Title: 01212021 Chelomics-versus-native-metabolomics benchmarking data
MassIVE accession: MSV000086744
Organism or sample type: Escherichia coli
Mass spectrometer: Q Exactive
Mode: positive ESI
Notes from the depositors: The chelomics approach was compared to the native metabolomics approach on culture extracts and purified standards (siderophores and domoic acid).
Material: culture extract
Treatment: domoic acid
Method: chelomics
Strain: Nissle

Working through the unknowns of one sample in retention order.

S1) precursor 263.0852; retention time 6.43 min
m/z 83.9689 [40] 103.0213 [123] [C4H7OS+ (C9H8N2O lost)] 112.0215 [235] [C5H6NS+ (C8H9NO2 lost)] 123.0920 [60] [C7H11N2+ (C6H4O2S lost)] 144.0480 [129] [C6H10NOS+ (C7H5NO lost)] 190.0323 [999] [C10H8NOS+ (C3H7NO lost)] 217.0984 [319] [C12H13N2O2+ (CH2S lost)] 231.0593 [219] [C12H11N2OS+ (CH4O lost)] 248.0608 [58] 263.0855 [518] [C13H15N2O2S+ (precursor)]
Result: Likely formula C13H14N2O2S ([M+H]+, ion C13H15N2O2S+). Estimated probability 0.70.

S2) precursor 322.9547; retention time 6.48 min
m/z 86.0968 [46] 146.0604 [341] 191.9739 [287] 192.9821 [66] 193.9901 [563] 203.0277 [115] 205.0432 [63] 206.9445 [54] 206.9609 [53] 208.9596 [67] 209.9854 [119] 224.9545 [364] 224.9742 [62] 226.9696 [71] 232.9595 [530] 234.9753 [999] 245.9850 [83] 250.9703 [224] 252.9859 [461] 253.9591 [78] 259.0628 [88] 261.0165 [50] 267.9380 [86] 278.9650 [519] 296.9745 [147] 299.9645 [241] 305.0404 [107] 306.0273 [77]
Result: Reads as inorganic or metal-containing ion. Estimated probability 0.80.

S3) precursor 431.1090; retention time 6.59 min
m/z 88.0395 [28] 106.0501 [40] [C3H8NO3+] 121.0285 [179] [C7H5O2+] 123.0442 [12] 126.0554 [17] 127.0587 [14] 134.0601 [24] 137.0234 [184] [C7H5O3+] 138.0551 [94] [C7H8NO2+] 139.0587 [35] 144.0655 [12] 150.0553 [41] [C8H8NO2+] 157.0614 [11] 162.0553 [77] [C9H8NO2+] 168.0657 [16] 169.0698 [13] 178.0499 [138] [C9H8NO3+] 186.0762 [20] 190.0500 [136] [C10H8NO3+] 206.0452 [101] [C10H8NO4+] 208.0607 [452] [C10H10NO4+] 224.0556 [999] [C10H10NO5+] 226.0714 [16] 242.0661 [46] [C10H12NO6+ (C10H7NO3 lost)] 311.0892 [12] 312.1646 [14]
Result: Likely formula C20H18N2O9 ([M+H]+, ion C20H19N2O9+). Estimated probability 0.87.

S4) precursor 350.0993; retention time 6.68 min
m/z 78.0378 [68] [C2H8NS+] 86.0969 [73] [C5H12N+] 109.0762 [733] [C6H9N2+] 159.0585 [80] [C6H11N2OS+ (C10H9NOS lost)] 173.0706 [63] [C10H9N2O+ (C6H11NOS2 lost)] 190.0323 [892] [C10H8NOS+ (C6H12N2OS lost)] 190.1910 [49] 197.0744 [205] [C9H13N2OS+ (C7H7NOS lost)] 260.0553 [57] 298.1020 [231] [C16H16N3OS+ (H4OS lost)] 312.1334 [98] 312.1645 [116] 312.1940 [112] 332.0508 [51] 350.0997 [999] [C16H20N3O2S2+ (precursor)]
Result: Best ion formula, uncertain: C16H20N3O2S2+. Estimated probability 0.50.

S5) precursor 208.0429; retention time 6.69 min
m/z 84.9599 [756] 89.0057 [13] 102.9703 [71] 120.0445 [303] [C7H6NO+ (C3H4OS lost)] 125.9863 [245] 137.0051 [11] 143.9969 [189] 163.0212 [13] 167.0130 [11] 178.0322 [249] [C9H8NOS+ (CH2O lost)] 190.0322 [999] [C10H8NOS+ (H2O lost)] 208.0428 [681] [C10H10NO2S+ (precursor)]
Result: Likely formula C10H9NO2S ([M+H]+, ion C10H10NO2S+). Estimated probability 0.84.

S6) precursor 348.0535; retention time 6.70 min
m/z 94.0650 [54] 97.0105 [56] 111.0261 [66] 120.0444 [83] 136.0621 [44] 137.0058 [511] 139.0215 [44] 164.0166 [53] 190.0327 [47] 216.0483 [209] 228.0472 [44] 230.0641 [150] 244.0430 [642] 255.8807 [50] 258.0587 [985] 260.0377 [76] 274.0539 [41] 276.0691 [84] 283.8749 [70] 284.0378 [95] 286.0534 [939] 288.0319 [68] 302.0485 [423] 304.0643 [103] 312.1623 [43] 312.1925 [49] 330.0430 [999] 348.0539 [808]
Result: Neutral losses: H2O to 330.0430, CO2 to 304.0643, CH2O2 to 302.0485. Ranked ion formulas (unconfirmed): C16H14NO6S+ (score 0.52, explains 95%). The first would be C16H13NO6S as [M+H]+. Under C16H14NO6S+: main product ions: 330.0430 C16H12NO5S+, 304.0643 C15H14NO4S+, 302.0485 C15H12NO4S+, 288.0319 C14H10NO4S+, 286.0534 C15H12NO3S+, 284.0378 C15H10NO3S+, 276.0691 C14H14NO3S+, 274.0539 C14H12NO3S+, 260.0377 C13H10NO3S+, 258.0587 C14H12NO2S+, 244.0430 C13H10NO2S+, 230.0641 C13H12NOS+, 228.0472 C13H10NOS+, 216.0483 C12H10NOS+, 190.0327 C10H8NOS+, 164.0166 C8H6NOS+, 139.0215 C7H7OS+, 137.0058 C7H5OS+, 120.0444 C7H6NO+, 111.0261 C6H7S+, 97.0105 C5H5S+, 94.0650 C6H8N+.

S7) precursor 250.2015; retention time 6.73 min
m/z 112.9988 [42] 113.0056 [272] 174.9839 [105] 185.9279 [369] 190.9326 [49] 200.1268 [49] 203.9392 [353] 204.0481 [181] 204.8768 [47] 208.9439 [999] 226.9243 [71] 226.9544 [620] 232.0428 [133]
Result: Reads as inorganic or metal-containing ion. Estimated probability 0.80.

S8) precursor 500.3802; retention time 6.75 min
m/z 78.0108 [47] 78.0157 [72] 78.0198 [65] 115.0758 [97] [C6H11O2+] 117.0911 [999] [C6H13O2+] 150.8658 [44] 175.1330 [479] [C9H19O3+] 190.0323 [104] 233.1746 [166] [C12H25O4+] 312.0433 [89] 312.0759 [131] 312.1065 [90] 365.0990 [55] 483.3520 [99] [C24H51O9+ (NH3 lost)]
Result: [M+NH4]+ of C24H50O9, probably PPG (8), CC(O)COC(C)COC(C)COC(C)COC(C)COC(C)COC(C)COC(C)CO. Estimated probability 0.74.
Ranked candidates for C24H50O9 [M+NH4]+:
  PPG (8), CC(O)COC(C)COC(C)COC(C)COC(C)COC(C)COC(C)COC(C)CO, p=74%
  OCCCOCCCOCCCOCCCOCCCOCCCOCCCOCCCO, p=5%
  CC(O)COC(C)COC(C)COC(C)COCC(C)OCC(C)OCC(C)OCC(C)O, p=4%
  something else, p=17%

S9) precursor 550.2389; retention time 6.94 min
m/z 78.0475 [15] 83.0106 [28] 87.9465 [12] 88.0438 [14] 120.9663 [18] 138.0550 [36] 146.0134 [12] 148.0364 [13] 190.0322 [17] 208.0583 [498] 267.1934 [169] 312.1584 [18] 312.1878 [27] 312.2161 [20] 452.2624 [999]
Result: Neutral losses: H3PO4 to 452.2624. Ranked ion formulas (unconfirmed): C22H42NNaO11P+ (score 0.23, explains 94%).

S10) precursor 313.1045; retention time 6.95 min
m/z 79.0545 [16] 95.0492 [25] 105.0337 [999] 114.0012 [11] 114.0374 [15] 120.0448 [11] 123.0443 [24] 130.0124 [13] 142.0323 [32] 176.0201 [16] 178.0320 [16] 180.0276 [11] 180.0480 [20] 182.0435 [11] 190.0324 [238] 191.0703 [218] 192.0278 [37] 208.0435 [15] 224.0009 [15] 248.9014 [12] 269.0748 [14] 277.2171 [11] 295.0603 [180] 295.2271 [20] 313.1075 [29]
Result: Ranked ion formulas (unconfirmed): C14H21N2O2S2+ (score 0.22, explains 65%).

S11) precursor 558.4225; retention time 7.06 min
m/z 78.0382 [38] 78.0423 [65] 78.0462 [67] 80.0851 [41] 86.0966 [50] 115.0755 [163] [C6H11O2+] 117.0912 [999] [C6H13O2+] 175.1333 [476] [C9H19O3+] 233.1745 [197] [C12H25O4+] 283.0812 [36] 312.1348 [56] 312.1678 [76] 312.1970 [95] 338.2134 [41]
Result: [M+NH4]+ of C27H56O10; best candidate, uncertain: PPG (9), CC(O)COC(C)COC(C)COC(C)COC(C)COC(C)COC(C)COC(C)COC(C)CO. Estimated probability 0.64.
Ranked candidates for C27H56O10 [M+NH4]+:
  PPG (9), CC(O)COC(C)COC(C)COC(C)COC(C)COC(C)COC(C)COC(C)COC(C)CO, p=64%
  something else, p=36%

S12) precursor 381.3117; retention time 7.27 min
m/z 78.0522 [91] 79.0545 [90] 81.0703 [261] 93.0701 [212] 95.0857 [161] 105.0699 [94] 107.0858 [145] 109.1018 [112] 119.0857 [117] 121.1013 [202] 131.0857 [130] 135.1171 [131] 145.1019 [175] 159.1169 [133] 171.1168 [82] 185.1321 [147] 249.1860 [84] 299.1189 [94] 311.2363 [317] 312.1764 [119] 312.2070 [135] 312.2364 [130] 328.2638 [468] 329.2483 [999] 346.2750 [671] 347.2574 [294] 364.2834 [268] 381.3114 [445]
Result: Neutral losses: H2O + NH3 to 346.2750. Ranked ion formulas (unconfirmed): C22H41N2O3+ (score 0.71, explains 62%). The first would be C22H40N2O3 as [M+H]+. Under C22H41N2O3+: fragments: 346.2750 C22H36NO2+, 328.2638 C22H34NO+, 249.1860 C16H25O2+, 185.1321 C14H17+, 171.1168 C13H15+, 159.1169 C12H15+, 145.1019 C11H13+, 135.1171 C10H15+, 131.0857 C10H11+, 121.1013 C9H13+, 119.0857 C9H11+, 109.1018 C8H13+, 107.0858 C8H11+, 105.0699 C8H9+, 95.0857 C7H11+, 93.0701 C7H9+, 81.0703 C6H9+, 79.0545 C6H7+.

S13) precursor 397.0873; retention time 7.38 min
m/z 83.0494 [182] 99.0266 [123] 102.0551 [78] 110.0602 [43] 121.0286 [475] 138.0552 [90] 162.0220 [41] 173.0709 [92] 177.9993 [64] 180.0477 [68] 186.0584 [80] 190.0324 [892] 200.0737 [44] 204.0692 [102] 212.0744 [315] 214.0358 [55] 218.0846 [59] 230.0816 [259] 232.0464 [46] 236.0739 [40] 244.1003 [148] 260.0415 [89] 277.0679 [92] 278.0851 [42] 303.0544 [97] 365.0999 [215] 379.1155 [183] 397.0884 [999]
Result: Small ions: 138.0552 C7H8NO2+, 102.0551 C4H8NO2+, 83.0494 C5H7O+. Ranked ion formulas (unconfirmed): C20H17N2O5S+ (score 0.10, explains 82%).

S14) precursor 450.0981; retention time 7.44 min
m/z 105.0700 [160] [C8H9+] 126.0373 [68] [C6H8NS+] 138.0373 [580] [C7H8NS+] 153.0484 [208] [C7H9N2S+] 154.0321 [137] [C7H8NOS+] 161.0710 [145] [C9H9N2O+] 166.0690 [186] [C9H12NS+] 170.0094 [222] [C7H8NS2+] 178.0322 [456] [C9H8NOS+] 180.0479 [293] [C9H10NOS+] 190.0323 [539] [C10H8NOS+] 196.0251 [91] [C9H10NS2+] 200.0566 [196] [C9H14NS2+] 207.0585 [89] [C10H11N2OS+] 210.0584 [113] [C10H12NO2S+] 224.0203 [71] [C10H10NOS2+] 225.0518 [90] [C10H13N2S2+] 227.0669 [216] [C10H15N2S2+] 263.0118 [67] 271.0573 [999] 291.0066 [90] 315.0631 [131] [C16H15N2OS2+ (C4H9NO2S lost)] 317.0774 [122] [C16H17N2OS2+ (C4H7NO2S lost)] 333.0721 [73] [C16H17N2O2S2+ (C4H7NOS lost)] 347.0329 [65] 349.0518 [112] 406.1078 [111] [C19H24N3OS3+ (CO2 lost)] 450.0979 [685] [C20H24N3O3S3+ (precursor)]
Result: Best ion formula, uncertain: C20H24N3O3S3+. Estimated probability 0.61.

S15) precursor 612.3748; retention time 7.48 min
m/z 75.0670 [62] 78.0500 [77] 87.0441 [111] [C4H7O2+] 89.0598 [999] [C4H9O2+] 105.0700 [938] [C8H9+] 119.0491 [99] [C8H7O+] 121.0649 [960] [C8H9O+] 131.0858 [137] [C10H11+] 133.0860 [693] [C6H13O3+] 147.0804 [207] [C10H11O+] 149.0974 [59] 165.0912 [96] [C10H13O2+] 177.1124 [195] [C8H17O4+] 223.1128 [91] [C16H15O+] 225.1283 [125] [C16H17O+] 269.1548 [275] [C18H21O2+] 312.1309 [74] 312.1664 [105] [C12H26NO8+] 312.1978 [140] 312.2258 [92] 595.3473 [178] [C32H51O10+ (NH3 lost)]
Result: Likely formula C32H50O10 ([M+NH4]+, ion C32H54NO10+). Estimated probability 0.89.
Ranked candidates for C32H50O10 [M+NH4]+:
  CC(c1ccccc1)c1ccc(OCCOCCOCCOCCOCCOCCOCCOCCOCCO)cc1 (in silico), p=9%
  OCCOCCOCCOCCOCCOCCOCCOCCOCCOc1ccccc1CCc1ccccc1 (in silico), p=3%
  something else, p=88%
